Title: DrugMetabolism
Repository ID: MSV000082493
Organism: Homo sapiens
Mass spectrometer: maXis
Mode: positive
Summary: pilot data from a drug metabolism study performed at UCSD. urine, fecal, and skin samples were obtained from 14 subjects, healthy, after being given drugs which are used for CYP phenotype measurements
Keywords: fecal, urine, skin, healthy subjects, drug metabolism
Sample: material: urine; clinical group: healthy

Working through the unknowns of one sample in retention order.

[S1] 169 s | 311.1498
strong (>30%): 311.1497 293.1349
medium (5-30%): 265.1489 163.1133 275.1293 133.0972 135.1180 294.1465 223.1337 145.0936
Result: Best ion formula, uncertain: C16H23O6+. A better scan would help confirm this.

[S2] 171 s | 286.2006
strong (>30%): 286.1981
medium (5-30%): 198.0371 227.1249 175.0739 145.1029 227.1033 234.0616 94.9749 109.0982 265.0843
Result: Composition C15H28NO4+; not identified further. A better scan would help confirm this.

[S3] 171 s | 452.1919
strong (>30%): 276.1601 [C16H22NO3+ (C6H8O6 lost)] 452.1912 [C22H30NO9+ precursor]
medium (5-30%): 277.1592 [C20H21O+ (C2H9NO8 lost)] 221.1531 [C14H21O2+] 450.2368 450.1737 279.1479 239.1634 [C14H23O3+] 434.2164 339.1062 [C16H19O8+ (C6H11NO lost)]
Result: Best ion formula, uncertain: C22H30NO9+. A better scan would help confirm this. Estimated probability 0.71.

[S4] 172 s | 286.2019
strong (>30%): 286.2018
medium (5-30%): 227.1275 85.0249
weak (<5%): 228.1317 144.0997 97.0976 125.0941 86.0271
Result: Composition C15H28NO4+; not identified further.

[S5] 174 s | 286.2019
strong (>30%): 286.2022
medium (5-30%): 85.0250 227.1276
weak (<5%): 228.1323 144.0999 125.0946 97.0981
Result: Composition C15H28NO4+; not identified further.

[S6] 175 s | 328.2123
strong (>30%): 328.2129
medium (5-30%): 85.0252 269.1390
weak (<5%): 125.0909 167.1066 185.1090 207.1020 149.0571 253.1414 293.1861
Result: Best ion formula, uncertain: C17H30NO5+. A better scan would help confirm this.

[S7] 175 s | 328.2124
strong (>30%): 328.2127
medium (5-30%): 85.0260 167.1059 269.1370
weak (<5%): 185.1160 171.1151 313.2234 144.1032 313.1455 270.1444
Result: Composition C17H30NO5+; not identified further.

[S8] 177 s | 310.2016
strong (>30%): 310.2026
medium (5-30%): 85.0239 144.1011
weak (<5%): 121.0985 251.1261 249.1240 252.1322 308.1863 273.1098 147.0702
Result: Composition C17H28NO4+; not identified further.

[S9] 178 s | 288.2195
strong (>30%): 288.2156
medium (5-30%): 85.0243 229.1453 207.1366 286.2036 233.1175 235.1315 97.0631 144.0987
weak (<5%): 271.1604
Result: Composition C15H30NO4+; not identified further. A better scan would help confirm this.

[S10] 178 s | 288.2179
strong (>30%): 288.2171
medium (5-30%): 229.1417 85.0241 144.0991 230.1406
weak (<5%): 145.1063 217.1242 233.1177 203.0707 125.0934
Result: Composition C15H30NO4+; not identified further.

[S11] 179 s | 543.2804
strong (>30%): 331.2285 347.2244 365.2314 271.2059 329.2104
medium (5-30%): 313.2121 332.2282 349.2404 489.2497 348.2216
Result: Best ion formula, uncertain: C27H43O11+. A better scan would help confirm this.

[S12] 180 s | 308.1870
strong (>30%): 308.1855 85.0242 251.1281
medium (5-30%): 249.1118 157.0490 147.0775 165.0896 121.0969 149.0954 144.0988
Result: Composition C17H26NO4+; not identified further.

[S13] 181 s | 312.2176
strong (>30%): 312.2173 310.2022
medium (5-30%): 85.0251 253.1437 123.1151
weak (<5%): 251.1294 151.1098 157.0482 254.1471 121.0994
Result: Best ion formula, uncertain: C17H30NO4+.

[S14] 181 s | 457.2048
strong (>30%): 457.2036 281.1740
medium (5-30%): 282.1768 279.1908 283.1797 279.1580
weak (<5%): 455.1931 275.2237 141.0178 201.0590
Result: Reads as metal adduct ion. Estimated probability 0.64.

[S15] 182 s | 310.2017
strong (>30%): 310.2011 [C17H28NO4+ precursor]
medium (5-30%): 85.0251 251.1277 [C14H19O4+ (C3H9N lost)] 157.0493 [C7H9O4+ (C10H19N lost)] 253.1423 [C14H21O4+ (C3H7N lost)]
weak (<5%): 149.0938 [C10H13O+ (C7H15NO3 lost)] 308.1852 123.1137 144.1008 [C7H14NO2+ (C10H14O2 lost)] 121.0994 [C9H13+ (C8H15NO4 lost)]
Result: Composition C17H28NO4+; not identified further. Class: Fatty Acyls. Estimated probability 0.92.

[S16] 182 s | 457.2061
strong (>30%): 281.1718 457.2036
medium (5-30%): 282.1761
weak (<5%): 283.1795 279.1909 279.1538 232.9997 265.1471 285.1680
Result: Reads as metal adduct ion. Estimated probability 0.64.

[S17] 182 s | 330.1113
strong (>30%): 330.1111 [C16H17ClN5O+ precursor]
medium (5-30%): 295.1419
weak (<5%): 294.1341 [C16H16N5O+ (HCl lost)] 248.0580 [C12H11ClN3O+ (C4H6N2 lost)] 289.0841 [C14H14ClN4O+ (C2H3N lost)] 253.1078 [C14H13N4O+ (C2H4ClN lost)] 296.1452 213.0870 254.1127 313.0842 [C16H14ClN4O+ (NH3 lost)]
Result: Best ion formula, uncertain: C16H17ClN5O+. Estimated probability 0.63.

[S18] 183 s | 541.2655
strong (>30%): 347.2211 [C21H31O4+ (C6H10O7 lost)] 329.2097 [C21H29O3+] 365.2344
medium (5-30%): 366.2348 348.2256 330.2135 311.1986 [C21H27O2+]
weak (<5%): 269.1887 [C19H25O+] 141.0171 [C6H5O4+] 317.2091
Result: Tentatively CC12CCC(OC3OC(C(=O)O)C(O)C(O)C3O)CC1CCC1C2C(=O)CC2(C)C1CCC2(O)C(=O)CO or a related isomer (C27H40O11, [M+H]+). Class: Steroids and steroid derivatives. Estimated probability 0.50.
Candidates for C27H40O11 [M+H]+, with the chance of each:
CC12CCC(OC3OC(C(=O)O)C(O)C(O)C3O)CC1CCC1C2C(=O)CC2(C)C1CCC2(O)C(=O)CO 39%
CC12CCC(O)CC1CCC1C2C(=O)CC2(C)C1CCC2(O)C(=O)COC1OC(C(=O)O)C(O)C(O)C1O 25%
something else 36%

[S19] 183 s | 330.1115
strong (>30%): 330.1112 [C16H17ClN5O+ precursor]
medium (5-30%): 295.1415
weak (<5%): 294.1326 [C16H16N5O+ (HCl lost)] 296.1450 213.0867 253.1069 [C14H13N4O+ (C2H4ClN lost)] 248.0577 [C12H11ClN3O+ (C4H6N2 lost)] 289.0836 [C14H14ClN4O+ (C2H3N lost)] 254.1153 149.0574 [C4H10ClN4+ (C12H7NO lost)]
Result: Best ion formula, uncertain: C16H17ClN5O+. Estimated probability 0.63.

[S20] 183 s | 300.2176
strong (>30%): 300.2168 [C16H30NO4+ precursor]
medium (5-30%): 241.1437 [C13H21O4+ (C3H9N lost)] 85.0244 139.1120 [C9H15O+ (C7H15NO3 lost)]
weak (<5%): 242.1445 202.0282 111.1136 232.9915 191.1047 123.1158 [C9H15+ (C7H15NO4 lost)]
Result: Best ion formula, uncertain: C16H30NO4+. Class: Fatty Acyls. Estimated probability 0.64.

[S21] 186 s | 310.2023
strong (>30%): 310.2018 [C17H28NO4+ precursor]
medium (5-30%): 85.0252 251.1284 [C14H19O4+ (C3H9N lost)]
weak (<5%): 121.0991 [C9H13+ (C8H15NO4 lost)] 149.0945 [C10H13O+ (C7H15NO3 lost)] 144.0997 [C7H14NO2+ (C10H14O2 lost)] 252.1308 93.0667 86.0274 167.1042 [C10H15O2+ (C7H13NO2 lost)]
Result: Composition C17H28NO4+; not identified further. Class: Fatty Acyls. Estimated probability 1.00.

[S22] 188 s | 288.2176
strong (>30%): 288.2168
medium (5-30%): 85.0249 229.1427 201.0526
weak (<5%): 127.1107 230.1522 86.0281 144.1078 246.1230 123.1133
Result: Composition C15H30NO4+; not identified further.

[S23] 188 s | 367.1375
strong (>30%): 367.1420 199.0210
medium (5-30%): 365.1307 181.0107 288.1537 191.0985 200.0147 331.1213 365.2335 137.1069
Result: By mass alone: 137.1069 C8H13N2+.

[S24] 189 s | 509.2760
strong (>30%): 315.2299 [C21H31O2+ (C6H10O7 lost)]
medium (5-30%): 333.2416 [C21H33O3+ (C6H8O6 lost)] 297.2219 [C21H29O+] 449.2425 255.2101 [C19H27+] 334.2490 509.2717 [C27H41O9+ precursor] 159.0259 [C6H7O5+] 334.2186 316.2375
Result: Best ion formula, uncertain: C27H41O9+. Estimated probability 0.58.

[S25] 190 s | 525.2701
strong (>30%): 331.2272 [C21H31O3+ (C6H10O7 lost)] 349.2355 [C21H33O4+ (C6H8O6 lost)]
medium (5-30%): 353.2304 [C20H33O5+ (C7H8O5 lost)] 332.2309 313.2185 347.1922 173.1190 295.2071 [C14H31O6+] 277.2208 350.2331
Result: Best ion formula, uncertain: C27H41O10+. Estimated probability 0.59.

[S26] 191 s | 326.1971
strong (>30%): 326.1970 [C17H28NO5+ precursor]
medium (5-30%): 267.1230 [C14H19O5+ (C3H9N lost)] 183.1012 [C10H15O3+ (C7H13NO2 lost)] 165.0900 [C10H13O2+ (C7H15NO3 lost)] 85.0257
weak (<5%): 268.1256 184.1041 144.1017 [C7H14NO2+ (C10H14O3 lost)] 166.0918 324.1834
Result: Best ion formula, uncertain: C17H28NO5+. Estimated probability 0.88.

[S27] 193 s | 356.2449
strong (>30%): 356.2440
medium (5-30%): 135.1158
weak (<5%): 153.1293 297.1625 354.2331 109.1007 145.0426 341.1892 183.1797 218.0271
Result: Best ion formula, uncertain: C19H34NO5+. A better scan would help confirm this.

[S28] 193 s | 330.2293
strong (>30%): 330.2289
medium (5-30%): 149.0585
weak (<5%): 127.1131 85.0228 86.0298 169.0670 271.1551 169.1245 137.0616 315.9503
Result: Best ion formula, uncertain: C17H32NO5+. A better scan would help confirm this.

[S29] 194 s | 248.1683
strong (>30%): 231.1413 [C12H23O2S+ (NH3 lost)] 153.1266 [C10H17O+ (C2H9NOS lost)]
medium (5-30%): 135.1156 [C10H15+ (C2H11NO2S lost)] 232.1431 248.1697 171.1376 [C10H19O2+ (C2H7NS lost)] 154.1287
weak (<5%): 233.1397 143.0872 136.1169
Result: Best ion formula, uncertain: C12H26NO2S+. Estimated probability 0.80.

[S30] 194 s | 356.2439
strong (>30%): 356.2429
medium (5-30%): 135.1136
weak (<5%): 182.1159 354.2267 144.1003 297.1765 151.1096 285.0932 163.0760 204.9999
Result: Best ion formula, uncertain: C19H34NO5+. A better scan would help confirm this.

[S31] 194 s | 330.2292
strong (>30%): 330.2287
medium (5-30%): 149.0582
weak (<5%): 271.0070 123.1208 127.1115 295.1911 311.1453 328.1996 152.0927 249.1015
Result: Best ion formula, uncertain: C17H32NO5+. A better scan would help confirm this.

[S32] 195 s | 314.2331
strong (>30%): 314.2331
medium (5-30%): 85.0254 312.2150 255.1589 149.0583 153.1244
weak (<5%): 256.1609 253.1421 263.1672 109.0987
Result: Composition C17H32NO4+; not identified further.

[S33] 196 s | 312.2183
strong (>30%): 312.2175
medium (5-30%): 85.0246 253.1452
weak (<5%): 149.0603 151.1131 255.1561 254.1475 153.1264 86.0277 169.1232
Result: Best ion formula, uncertain: C17H30NO4+. A better scan would help confirm this.

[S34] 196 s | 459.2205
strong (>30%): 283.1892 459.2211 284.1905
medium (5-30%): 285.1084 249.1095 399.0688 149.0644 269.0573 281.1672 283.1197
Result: Composition C20H36NaO10+; not identified further. A better scan would help confirm this.
